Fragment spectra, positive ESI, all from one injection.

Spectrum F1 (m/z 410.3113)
(55.0548,5) C4H7+
(57.0704,51) C4H9+
(59.0496,27) C3H7O+
(69.0701,9) C5H9+
(71.0858,38) C5H11+
(73.0651,7) C4H9O+
(81.0700,7) C6H9+
(83.0856,8) C6H11+
(85.1012,36) C6H13+
(87.0441,18) C4H7O2+
(89.0597,65) C4H9O2+
(90.9766,7)
(95.0856,7) C7H11+
(97.1013,5) C7H13+
(103.0390,100) C4H7O3+
(103.0753,69) C5H11O2+
(109.1012,6) C8H13+
(111.0805,6) C7H11O+
(121.0859,15) C5H13O3+
(131.0705,10) C6H11O3+
(133.0862,30) C6H13O3+
(147.0651,7) C6H11O4+
(147.1017,8) C7H15O3+
(149.0234,6)
(149.0963,43) C10H13O+
(163.0965,7) C7H15O4+
(175.1120,24) C12H15O+
(189.1276,57) C13H17O+
(203.1434,10) C14H19O+
(207.1230,17) C9H19O5+
(229.2157,7) C14H29O2+
(235.1177,9)
(239.1490,8) C10H23O6+
(253.1274,7) C10H21O7+
(393.2842,10) C20H41O7+ (NH3 lost)
(393.3204,7)
Result: [M+NH4]+ of C20H40O7; a weak lead is 2-[2-[2-[2-(2-decoxyethoxy)ethoxy]ethoxy]ethoxy]acetic acid, CCCCCCCCCCOCCOCCOCCOCCOCC(=O)O or something close to it. Likely class: Carboxylic acids and derivatives. Estimated probability 0.55. Eluted at 327 s.
Candidates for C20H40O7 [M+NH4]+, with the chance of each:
55% 2-[2-[2-[2-(2-decoxyethoxy)ethoxy]ethoxy]ethoxy]acetic acid, CCCCCCCCCCOCCOCCOCCOCCOCC(=O)O
45% not listed

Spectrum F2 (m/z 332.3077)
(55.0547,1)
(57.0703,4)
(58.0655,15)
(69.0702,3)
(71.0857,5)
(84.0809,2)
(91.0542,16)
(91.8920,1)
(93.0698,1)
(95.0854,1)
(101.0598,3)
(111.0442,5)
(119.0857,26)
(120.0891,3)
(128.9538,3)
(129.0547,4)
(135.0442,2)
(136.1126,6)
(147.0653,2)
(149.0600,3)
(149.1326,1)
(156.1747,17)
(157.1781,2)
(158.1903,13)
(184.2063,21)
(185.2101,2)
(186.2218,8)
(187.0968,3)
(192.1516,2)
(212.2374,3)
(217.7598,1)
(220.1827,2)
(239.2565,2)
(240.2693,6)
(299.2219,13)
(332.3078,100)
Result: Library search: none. No confident formula. Low-mass fragments fit 158.1903 C10H24N+, 156.1747 C10H22N+, 136.1126 C9H14N+, 129.0547 C6H9O3+, 119.0857 C9H11+, 111.0442 C6H7O2+, 101.0598 C5H9O2+, 91.0542 C7H7+, 84.0809 C5H10N+, 71.0857 C5H11+, 69.0702 C5H9+, 58.0655 C3H8N+, 57.0703 C4H9+, 55.0547 C4H7+. Often a marker: 91.0542 (benzyl or tropylium); isomers are possible. Eluted at 326 s.

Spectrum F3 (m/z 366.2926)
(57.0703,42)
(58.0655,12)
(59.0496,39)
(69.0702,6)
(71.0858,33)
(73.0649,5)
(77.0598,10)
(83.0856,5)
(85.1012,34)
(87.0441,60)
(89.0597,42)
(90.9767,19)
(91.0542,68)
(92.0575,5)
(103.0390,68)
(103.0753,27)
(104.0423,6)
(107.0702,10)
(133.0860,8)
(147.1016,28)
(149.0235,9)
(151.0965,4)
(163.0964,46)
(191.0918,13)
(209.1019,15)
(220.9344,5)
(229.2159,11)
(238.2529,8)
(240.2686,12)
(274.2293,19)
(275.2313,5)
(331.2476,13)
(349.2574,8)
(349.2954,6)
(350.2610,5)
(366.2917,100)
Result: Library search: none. No confident formula. Low-mass fragments fit 147.1016 C7H15O3+, 133.0860 C6H13O3+, 107.0702 C4H11O3+, 103.0753 C5H11O2+, 103.0390 C4H7O3+, 91.0542 C7H7+, 89.0597 C4H9O2+, 87.0441 C4H7O2+, 85.1012 C6H13+, 83.0856 C6H11+, 77.0598 C3H9O2+, 73.0649 C4H9O+, 71.0858 C5H11+, 69.0702 C5H9+, 59.0496 C3H7O+, 58.0655 C3H8N+, 57.0703 C4H9+. Often a marker: 91.0542 (benzyl or tropylium), 89.0597 (polyethylene glycol unit); isomers are possible. Eluted at 327 s.

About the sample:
Source: Homo sapiens
Mass spectrometer: Q Exactive
Preparation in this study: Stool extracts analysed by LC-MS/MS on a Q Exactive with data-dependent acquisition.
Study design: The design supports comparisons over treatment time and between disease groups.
Clinical group: inflammatory bowel disease
Time: week 6
Material: feces
Project: Untargeted Metabolomics Samples UCSD
